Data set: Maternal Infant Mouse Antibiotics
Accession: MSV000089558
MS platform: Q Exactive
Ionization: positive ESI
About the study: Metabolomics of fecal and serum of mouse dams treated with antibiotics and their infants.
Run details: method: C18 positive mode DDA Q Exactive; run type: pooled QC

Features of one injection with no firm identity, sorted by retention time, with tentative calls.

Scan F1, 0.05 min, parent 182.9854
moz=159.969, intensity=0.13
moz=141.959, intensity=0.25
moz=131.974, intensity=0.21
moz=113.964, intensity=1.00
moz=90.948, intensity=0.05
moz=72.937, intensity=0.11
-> Likely inorganic or metal-containing ion.

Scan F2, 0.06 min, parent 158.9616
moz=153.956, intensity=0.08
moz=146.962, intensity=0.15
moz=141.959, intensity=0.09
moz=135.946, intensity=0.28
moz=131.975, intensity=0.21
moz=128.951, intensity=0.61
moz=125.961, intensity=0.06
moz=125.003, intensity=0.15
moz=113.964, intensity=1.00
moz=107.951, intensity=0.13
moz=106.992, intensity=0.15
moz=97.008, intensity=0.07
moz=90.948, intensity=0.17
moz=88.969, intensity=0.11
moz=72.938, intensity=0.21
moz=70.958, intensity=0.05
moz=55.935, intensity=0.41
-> Likely inorganic or metal-containing ion.

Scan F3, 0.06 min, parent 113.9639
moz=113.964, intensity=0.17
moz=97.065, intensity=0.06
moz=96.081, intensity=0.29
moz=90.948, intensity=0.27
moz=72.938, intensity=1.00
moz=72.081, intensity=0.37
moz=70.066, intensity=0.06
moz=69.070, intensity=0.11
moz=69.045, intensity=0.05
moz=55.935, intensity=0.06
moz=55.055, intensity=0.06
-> Likely iron adduct ion: FeC2H4NO+. A better scan would help confirm this.

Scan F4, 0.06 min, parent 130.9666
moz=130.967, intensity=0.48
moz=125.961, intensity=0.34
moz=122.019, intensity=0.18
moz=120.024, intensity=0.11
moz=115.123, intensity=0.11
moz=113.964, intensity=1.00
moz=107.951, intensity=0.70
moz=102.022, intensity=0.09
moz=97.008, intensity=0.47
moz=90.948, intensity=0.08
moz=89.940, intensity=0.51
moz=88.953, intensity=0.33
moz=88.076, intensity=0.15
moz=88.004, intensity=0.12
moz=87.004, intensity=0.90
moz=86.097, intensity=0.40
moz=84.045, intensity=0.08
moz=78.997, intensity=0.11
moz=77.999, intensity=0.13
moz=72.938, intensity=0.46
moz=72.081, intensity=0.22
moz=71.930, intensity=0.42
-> Likely iron adduct ion: FeC2H5NO2+.

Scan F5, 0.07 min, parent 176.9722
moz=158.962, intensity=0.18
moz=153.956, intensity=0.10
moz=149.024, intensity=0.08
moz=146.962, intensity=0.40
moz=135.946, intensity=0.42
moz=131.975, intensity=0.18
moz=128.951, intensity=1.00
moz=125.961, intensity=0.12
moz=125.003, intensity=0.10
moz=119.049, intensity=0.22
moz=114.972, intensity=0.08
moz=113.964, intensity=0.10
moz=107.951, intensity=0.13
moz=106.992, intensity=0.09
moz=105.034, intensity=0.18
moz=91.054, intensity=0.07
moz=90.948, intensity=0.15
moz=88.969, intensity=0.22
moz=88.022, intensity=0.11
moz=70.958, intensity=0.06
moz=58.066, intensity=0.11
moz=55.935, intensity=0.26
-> Likely inorganic or metal-containing ion.

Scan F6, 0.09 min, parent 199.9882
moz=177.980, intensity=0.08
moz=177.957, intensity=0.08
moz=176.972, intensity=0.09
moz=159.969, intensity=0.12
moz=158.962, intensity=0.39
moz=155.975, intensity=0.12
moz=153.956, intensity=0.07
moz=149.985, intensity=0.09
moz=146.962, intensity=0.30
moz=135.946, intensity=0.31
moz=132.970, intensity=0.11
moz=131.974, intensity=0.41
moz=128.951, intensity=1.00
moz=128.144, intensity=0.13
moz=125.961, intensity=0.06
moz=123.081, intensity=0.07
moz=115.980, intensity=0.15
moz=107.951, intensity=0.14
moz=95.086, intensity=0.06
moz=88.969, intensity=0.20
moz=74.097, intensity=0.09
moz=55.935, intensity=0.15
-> Likely inorganic or metal-containing ion.

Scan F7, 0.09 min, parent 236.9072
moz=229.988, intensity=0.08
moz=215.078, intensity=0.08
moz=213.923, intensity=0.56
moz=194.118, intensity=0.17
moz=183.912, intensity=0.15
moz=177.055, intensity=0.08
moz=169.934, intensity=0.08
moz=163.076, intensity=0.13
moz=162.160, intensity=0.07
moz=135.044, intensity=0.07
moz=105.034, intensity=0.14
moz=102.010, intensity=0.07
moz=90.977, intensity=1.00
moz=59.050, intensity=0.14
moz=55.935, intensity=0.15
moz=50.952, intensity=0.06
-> Likely inorganic or metal-containing ion.

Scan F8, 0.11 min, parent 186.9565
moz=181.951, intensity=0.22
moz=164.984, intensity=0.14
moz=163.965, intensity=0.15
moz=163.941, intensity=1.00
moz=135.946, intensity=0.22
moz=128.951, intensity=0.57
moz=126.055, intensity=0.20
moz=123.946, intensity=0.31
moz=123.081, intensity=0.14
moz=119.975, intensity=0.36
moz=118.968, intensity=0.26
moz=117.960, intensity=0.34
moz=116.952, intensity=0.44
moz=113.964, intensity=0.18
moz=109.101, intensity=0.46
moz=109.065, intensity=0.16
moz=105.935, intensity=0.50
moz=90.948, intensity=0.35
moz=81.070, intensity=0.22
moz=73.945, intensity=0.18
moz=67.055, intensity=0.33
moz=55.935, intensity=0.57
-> Likely inorganic or metal-containing ion.

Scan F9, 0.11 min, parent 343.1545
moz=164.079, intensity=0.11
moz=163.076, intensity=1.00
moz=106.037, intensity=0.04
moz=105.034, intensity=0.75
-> [M+H]+ of C20H22O5; best candidate, uncertain: Di(propylene glycol) dibenzoate, CC(COCC(C)OC(=O)c1ccccc1)OC(=O)c1ccccc1. Likely class: Benzene and substituted derivatives.
Structure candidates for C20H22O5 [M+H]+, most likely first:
  0.61 Di(propylene glycol) dibenzoate, CC(COCC(C)OC(=O)c1ccccc1)OC(=O)c1ccccc1
  0.11 2-(2-benzoyloxypropoxy)propyl benzoate, CC(COC(=O)c1ccccc1)OCC(C)OC(=O)c1ccccc1
  0.10 3-(3-benzoyloxypropoxy)propyl benzoate, O=C(OCCCOCCCOC(=O)c1ccccc1)c1ccccc1
  0.09 2-(1-benzoyloxypropan-2-yloxy)propyl benzoate, CC(COC(=O)c1ccccc1)OC(C)COC(=O)c1ccccc1
  0.09 not listed

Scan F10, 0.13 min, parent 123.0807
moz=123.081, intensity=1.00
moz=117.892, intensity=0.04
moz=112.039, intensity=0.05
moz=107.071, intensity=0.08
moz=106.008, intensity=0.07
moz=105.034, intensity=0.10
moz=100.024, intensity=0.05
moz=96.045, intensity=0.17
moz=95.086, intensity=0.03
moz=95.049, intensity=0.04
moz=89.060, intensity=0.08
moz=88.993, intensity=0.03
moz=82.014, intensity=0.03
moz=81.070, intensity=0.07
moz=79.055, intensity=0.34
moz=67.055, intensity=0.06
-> Assigned ions: 81.070 C6H9+, 79.055 C6H7+. Likely formula C8H10O ([M+H]+, ion C8H11O+).

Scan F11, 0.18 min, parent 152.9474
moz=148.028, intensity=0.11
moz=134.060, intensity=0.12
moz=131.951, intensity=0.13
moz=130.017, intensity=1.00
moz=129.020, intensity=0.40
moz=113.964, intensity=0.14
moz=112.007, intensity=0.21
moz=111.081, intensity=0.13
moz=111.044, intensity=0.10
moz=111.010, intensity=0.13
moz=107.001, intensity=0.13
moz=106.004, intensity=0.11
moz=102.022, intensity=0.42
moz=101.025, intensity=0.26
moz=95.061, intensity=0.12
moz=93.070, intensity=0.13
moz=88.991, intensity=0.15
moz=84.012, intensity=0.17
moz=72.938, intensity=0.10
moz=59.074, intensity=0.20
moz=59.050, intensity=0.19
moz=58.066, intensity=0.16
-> Unknown.

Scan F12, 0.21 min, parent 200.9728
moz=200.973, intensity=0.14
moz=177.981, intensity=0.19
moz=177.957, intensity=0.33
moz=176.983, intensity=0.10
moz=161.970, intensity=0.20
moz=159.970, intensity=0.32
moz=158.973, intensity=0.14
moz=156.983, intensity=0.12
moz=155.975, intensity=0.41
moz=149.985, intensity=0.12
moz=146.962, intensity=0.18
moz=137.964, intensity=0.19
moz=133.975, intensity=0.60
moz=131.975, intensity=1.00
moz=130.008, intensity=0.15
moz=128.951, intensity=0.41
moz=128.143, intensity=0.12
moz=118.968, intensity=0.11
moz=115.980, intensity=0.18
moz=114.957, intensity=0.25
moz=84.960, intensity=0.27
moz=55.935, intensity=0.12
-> Likely inorganic or metal-containing ion.

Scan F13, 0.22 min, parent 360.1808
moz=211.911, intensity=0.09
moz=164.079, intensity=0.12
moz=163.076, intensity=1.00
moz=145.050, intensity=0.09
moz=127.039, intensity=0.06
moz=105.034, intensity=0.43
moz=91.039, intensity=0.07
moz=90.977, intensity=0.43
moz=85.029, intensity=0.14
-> Assigned ions: 163.076 C10H11O2+, 105.034 C7H5O+, 85.029 C4H5O2+. [M+NH4]+ of C20H22O5; a weak lead is Di(propylene glycol) dibenzoate, CC(COCC(C)OC(=O)c1ccccc1)OC(=O)c1ccccc1 or something close to it. Likely class: Benzene and substituted derivatives.
Structure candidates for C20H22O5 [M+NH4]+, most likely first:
  0.31 Di(propylene glycol) dibenzoate, CC(COCC(C)OC(=O)c1ccccc1)OC(=O)c1ccccc1
  0.17 2-(2-benzoyloxypropoxy)propyl benzoate, CC(COC(=O)c1ccccc1)OCC(C)OC(=O)c1ccccc1
  0.09 2-(1-benzoyloxypropan-2-yloxy)propyl benzoate, CC(COC(=O)c1ccccc1)OC(C)COC(=O)c1ccccc1
  0.05 3-(3-benzoyloxypropoxy)propyl benzoate, O=C(OCCCOCCCOC(=O)c1ccccc1)c1ccccc1
  0.38 not listed

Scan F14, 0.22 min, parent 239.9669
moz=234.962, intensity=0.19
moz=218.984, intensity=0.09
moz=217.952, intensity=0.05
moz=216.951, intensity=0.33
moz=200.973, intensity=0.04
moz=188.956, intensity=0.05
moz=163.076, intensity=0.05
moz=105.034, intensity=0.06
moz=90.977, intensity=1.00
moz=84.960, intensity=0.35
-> Likely inorganic or metal-containing ion.

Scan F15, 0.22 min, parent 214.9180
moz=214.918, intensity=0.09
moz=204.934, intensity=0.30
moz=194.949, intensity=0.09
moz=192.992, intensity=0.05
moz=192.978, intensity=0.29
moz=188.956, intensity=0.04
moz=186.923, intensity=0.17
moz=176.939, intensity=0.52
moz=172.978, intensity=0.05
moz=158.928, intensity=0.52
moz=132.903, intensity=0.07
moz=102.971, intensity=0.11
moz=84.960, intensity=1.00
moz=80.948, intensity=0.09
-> Likely inorganic or metal-containing ion.

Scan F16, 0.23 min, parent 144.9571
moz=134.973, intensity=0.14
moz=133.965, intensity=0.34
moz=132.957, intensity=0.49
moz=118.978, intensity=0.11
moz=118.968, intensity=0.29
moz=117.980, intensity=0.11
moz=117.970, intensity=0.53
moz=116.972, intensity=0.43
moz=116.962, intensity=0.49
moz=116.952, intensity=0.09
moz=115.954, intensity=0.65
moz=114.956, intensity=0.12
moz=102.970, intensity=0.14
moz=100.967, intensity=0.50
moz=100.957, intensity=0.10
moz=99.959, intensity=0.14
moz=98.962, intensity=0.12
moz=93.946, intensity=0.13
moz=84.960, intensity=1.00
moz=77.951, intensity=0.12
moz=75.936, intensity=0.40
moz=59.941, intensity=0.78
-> Likely inorganic or metal-containing ion.

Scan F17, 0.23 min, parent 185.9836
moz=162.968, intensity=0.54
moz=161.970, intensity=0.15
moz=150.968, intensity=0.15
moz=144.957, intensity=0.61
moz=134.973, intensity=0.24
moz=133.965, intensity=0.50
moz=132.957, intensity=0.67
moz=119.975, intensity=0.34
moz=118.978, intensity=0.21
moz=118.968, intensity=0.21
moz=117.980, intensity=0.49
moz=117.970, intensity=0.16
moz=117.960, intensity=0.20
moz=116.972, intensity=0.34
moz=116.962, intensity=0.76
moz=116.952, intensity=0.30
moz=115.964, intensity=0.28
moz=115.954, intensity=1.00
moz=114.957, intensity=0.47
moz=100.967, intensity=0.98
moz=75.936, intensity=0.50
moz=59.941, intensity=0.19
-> Likely inorganic or metal-containing ion.

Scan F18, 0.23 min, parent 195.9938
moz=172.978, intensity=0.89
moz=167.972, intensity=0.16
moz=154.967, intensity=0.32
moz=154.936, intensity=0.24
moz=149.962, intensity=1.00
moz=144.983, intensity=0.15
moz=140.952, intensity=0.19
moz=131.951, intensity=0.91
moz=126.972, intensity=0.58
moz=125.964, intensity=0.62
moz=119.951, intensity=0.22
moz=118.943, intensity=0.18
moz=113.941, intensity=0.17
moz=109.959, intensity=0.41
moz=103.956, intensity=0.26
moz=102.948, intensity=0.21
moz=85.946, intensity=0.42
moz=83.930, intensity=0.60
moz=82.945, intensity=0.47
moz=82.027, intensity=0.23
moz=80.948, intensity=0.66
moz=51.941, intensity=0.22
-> Likely inorganic or metal-containing ion.

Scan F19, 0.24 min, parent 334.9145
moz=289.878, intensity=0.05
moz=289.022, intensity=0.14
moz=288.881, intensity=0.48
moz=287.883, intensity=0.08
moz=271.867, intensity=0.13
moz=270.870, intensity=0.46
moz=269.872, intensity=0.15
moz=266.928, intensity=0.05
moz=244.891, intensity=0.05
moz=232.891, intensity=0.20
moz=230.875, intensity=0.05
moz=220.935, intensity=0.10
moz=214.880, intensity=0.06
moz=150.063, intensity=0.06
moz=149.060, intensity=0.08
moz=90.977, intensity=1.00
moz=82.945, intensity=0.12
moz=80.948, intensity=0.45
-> Likely inorganic or metal-containing ion.

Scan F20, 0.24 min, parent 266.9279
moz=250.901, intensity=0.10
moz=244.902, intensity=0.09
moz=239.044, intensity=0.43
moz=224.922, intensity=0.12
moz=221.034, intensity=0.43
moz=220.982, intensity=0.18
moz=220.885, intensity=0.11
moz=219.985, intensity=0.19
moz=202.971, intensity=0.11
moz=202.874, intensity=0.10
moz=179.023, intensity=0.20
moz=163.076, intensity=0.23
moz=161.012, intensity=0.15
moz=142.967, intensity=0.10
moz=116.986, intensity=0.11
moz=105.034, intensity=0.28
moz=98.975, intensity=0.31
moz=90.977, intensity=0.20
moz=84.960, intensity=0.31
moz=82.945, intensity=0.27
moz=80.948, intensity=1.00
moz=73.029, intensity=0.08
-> Likely inorganic or metal-containing ion.

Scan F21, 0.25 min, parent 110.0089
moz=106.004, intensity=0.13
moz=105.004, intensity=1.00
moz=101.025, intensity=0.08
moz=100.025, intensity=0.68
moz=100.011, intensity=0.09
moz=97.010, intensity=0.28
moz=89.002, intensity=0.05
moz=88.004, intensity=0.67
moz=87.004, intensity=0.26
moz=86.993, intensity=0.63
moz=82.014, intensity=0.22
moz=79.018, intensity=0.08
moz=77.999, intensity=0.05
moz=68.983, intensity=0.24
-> Likely magnesium adduct ion: MgC3H4NO2+.

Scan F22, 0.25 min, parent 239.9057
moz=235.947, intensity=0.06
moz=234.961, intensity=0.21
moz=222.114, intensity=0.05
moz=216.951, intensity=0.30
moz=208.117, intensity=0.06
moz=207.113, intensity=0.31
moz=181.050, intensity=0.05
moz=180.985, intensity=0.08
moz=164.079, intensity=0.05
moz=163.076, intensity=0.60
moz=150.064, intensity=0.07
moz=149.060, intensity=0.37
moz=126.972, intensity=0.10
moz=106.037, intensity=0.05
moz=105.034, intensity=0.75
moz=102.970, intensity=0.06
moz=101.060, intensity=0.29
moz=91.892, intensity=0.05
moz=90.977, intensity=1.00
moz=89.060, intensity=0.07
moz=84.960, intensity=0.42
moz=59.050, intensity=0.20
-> Likely inorganic or metal-containing ion. A better scan would help confirm this.
